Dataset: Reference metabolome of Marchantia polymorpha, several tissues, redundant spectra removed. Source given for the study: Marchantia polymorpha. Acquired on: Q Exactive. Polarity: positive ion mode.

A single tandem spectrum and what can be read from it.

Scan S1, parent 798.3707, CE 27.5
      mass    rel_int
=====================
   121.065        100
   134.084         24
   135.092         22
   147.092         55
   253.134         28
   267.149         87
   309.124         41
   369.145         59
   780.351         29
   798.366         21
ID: Small ions: 135.092 C8H11N2+, 121.065 C8H9O+.
